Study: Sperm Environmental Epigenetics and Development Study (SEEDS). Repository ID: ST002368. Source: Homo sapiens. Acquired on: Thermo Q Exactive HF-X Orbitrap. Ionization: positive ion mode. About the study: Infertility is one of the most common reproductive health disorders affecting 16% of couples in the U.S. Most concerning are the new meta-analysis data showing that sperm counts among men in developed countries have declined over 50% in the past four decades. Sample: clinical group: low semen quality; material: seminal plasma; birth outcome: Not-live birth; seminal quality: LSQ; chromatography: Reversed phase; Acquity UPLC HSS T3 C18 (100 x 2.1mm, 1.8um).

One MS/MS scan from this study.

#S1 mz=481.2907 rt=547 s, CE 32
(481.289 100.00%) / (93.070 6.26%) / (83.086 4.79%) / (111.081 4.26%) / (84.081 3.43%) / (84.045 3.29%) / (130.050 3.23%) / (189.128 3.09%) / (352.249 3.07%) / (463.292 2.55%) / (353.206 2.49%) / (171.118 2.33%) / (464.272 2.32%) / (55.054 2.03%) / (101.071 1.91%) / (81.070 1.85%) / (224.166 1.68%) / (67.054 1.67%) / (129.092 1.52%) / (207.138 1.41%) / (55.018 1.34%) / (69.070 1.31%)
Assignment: Mass differences fit C5H7NO3 to 352.249. Formula candidates: C25H41N2O7+ (87% of fragment height). The first would be C25H40N2O7 as [M+H]+. Assuming C25H41N2O7+: assigned ions: 353.206 C18H29N2O5+, 352.249 C20H34NO4+, 224.166 C13H22NO2+, 207.138 C13H19O2+, 189.128 C13H17O+, 171.118 C13H15+, 130.050 C5H8NO3+, 129.092 C7H13O2+, 111.081 C7H11O+, 101.071 C4H9N2O+, 93.070 C7H9+, 84.081 C5H10N+, 84.045 C4H6NO+, 83.086 C6H11+, 81.070 C6H9+, 69.070 C5H9+, 67.054 C5H7+, 55.054 C4H7+, 55.018 C3H3O+. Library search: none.
